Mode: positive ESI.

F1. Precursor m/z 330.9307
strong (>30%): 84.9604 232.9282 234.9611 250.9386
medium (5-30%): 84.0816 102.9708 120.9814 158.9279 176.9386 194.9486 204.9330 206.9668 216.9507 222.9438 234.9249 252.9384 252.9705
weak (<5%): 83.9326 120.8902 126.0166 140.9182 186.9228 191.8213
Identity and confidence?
Reads as inorganic or metal-containing ion. tR 1.6 min.

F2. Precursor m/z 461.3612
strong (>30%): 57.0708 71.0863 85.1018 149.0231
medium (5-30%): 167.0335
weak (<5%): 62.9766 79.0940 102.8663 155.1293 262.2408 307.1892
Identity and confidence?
[M+H]+ of C29H48O4; a weak lead is CC(C)CCCCCCCCOC(=O)c1ccccc1C(=O)OCCCCCCCC(C)C or something close to it. tR 1.5 min.
Structure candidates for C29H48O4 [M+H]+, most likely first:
- CC(C)CCCCCCCCOC(=O)c1ccccc1C(=O)OCCCCCCCC(C)C (0.16)
- 1-O-decyl 2-O-undecyl benzene-1,2-dicarboxylate, CCCCCCCCCCCOC(=O)c1ccccc1C(=O)OCCCCCCCCCC (0.08)
- CC(C)CCCCCCCCCCOC(=O)c1ccccc1C(=O)OCCCCCC(C)C (0.05)
- 1-O-decyl 2-O-(9-methyldecyl) benzene-1,2-dicarboxylate, CCCCCCCCCCOC(=O)c1ccccc1C(=O)OCCCCCCCCC(C)C (0.04)
- 2-O-(8-methylnonyl) 1-O-undecyl benzene-1,2-dicarboxylate, CCCCCCCCCCCOC(=O)c1ccccc1C(=O)OCCCCCCCC(C)C (0.03)
- none of these (0.64)
Peak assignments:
- 167.0335 C8H7O4+
- 149.0231 C8H5O3+
- 85.1018 C6H13+
- 71.0863 C5H11+
- 57.0708 C4H9+

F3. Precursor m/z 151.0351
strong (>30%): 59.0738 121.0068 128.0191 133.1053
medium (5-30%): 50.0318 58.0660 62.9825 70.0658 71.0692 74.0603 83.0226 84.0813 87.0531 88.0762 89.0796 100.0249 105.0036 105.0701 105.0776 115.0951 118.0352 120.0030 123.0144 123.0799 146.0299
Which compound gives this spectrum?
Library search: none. Formula: undetermined. Losses from the precursor: HPO3 to 71.0692. tR 1.8 min.

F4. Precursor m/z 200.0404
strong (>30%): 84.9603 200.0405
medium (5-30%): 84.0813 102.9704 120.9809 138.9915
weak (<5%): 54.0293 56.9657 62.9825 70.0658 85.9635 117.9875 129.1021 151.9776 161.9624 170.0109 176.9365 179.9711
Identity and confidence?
Reads as inorganic or metal-containing ion. tR 1.7 min.

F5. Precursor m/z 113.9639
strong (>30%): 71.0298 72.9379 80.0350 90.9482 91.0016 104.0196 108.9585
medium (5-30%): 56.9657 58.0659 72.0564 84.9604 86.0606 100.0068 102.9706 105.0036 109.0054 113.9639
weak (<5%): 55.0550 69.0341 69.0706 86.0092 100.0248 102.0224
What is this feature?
Reads as iron adduct ion (FeC2H4NO+). tR 1.6 min.

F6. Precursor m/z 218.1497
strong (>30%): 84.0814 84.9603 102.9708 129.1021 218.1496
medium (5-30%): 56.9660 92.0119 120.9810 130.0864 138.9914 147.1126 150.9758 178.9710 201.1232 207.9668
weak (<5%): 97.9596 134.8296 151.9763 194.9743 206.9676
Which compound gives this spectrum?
Best ion formula, uncertain: C9H20N3O3+. The call may need more than this one scan. tR 1.6 min.
Peak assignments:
- 218.1496 C9H20N3O3+ (precursor)
- 201.1232 C9H17N2O3+ (loss of NH3)
- 147.1126 C6H15N2O2+ (loss of C3H5NO)
- 130.0864 C6H12NO2+ (loss of C3H8N2O)
- 129.1021 C6H13N2O+ (loss of C3H7NO2)
- 84.0814 C5H10N+

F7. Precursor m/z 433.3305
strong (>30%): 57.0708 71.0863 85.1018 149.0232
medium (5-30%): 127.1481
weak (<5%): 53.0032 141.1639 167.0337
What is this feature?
C27H45O4+; most likely C27H44O4 as [M+H]+. No structure assigned. tR 1.5 min.
Structure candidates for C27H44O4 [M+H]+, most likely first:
- CC(C)CCCCCCCOC(=O)c1ccccc1C(=O)OCCCCCCC(C)C (0.14)
- 2-O-decyl 1-O-nonyl benzene-1,2-dicarboxylate, CCCCCCCCCCOC(=O)c1ccccc1C(=O)OCCCCCCCCC (0.09)
- none of these (0.77)
Peak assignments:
- 167.0337 C8H7O4+
- 149.0232 C8H5O3+
- 141.1639 C10H21+
- 127.1481 C9H19+
- 85.1018 C6H13+
- 71.0863 C5H11+
- 57.0708 C4H9+

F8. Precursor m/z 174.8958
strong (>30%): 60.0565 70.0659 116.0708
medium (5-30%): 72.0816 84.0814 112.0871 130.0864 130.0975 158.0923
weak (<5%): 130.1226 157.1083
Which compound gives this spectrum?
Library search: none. Formula: undetermined. tR 1.7 min.

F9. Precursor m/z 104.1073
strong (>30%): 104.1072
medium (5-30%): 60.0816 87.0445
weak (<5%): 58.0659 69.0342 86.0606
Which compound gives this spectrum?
Composition C5H14NO+; not identified further. tR 1.8 min.

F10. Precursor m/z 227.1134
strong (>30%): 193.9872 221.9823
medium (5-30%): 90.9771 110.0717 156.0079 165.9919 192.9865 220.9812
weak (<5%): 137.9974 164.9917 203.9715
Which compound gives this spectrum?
Best ion formula, uncertain: C9H15N4O3+. The call may need more than this one scan. Some main peaks are unassigned, so the spectrum may be mixed. tR 1.6 min.

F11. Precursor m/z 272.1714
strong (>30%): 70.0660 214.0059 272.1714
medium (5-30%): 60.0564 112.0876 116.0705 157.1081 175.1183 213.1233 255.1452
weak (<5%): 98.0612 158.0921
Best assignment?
C11H22N5O3+; most likely C11H21N5O3 as [M+H]+. No structure assigned. tR 1.8 min.

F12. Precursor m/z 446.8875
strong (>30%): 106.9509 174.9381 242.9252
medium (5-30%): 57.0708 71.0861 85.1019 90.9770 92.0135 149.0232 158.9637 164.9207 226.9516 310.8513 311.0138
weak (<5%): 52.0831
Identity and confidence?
Reads as inorganic or metal-containing ion. tR 1.7 min.

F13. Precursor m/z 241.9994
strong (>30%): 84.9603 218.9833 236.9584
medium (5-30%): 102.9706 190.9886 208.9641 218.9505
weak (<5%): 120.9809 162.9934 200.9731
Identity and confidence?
Reads as inorganic or metal-containing ion. tR 1.6 min.

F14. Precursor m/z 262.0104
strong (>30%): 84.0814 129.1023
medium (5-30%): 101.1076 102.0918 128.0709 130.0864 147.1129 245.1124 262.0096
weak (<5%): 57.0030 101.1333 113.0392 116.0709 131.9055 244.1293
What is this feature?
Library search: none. Formula: undetermined. tR 1.7 min.

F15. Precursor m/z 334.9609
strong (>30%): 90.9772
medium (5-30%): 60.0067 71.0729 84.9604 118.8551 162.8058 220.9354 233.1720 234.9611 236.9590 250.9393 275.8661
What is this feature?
Reads as inorganic or metal-containing ion. tR 1.6 min.

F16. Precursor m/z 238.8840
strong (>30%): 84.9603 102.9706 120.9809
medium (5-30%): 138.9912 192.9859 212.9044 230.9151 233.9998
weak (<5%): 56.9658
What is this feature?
Reads as inorganic or metal-containing ion. tR 1.6 min.

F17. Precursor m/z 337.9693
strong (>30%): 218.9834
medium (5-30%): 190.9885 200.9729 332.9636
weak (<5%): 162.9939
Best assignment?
Reads as inorganic or metal-containing ion. tR 1.6 min.

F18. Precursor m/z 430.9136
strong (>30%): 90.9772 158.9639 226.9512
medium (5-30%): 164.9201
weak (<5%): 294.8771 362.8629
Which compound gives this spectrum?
Reads as salt cluster ion (C6H6O12Na7+). tR 1.7 min.

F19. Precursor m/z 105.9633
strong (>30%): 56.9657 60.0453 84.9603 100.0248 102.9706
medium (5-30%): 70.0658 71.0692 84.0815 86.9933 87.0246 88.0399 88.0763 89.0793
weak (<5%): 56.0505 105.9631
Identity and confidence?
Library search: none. Formula: undetermined. tR 1.7 min.

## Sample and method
Acquired on: Q Exactive
Material: sewage sludge
Method: iterative inclusion list acquisition
Dataset: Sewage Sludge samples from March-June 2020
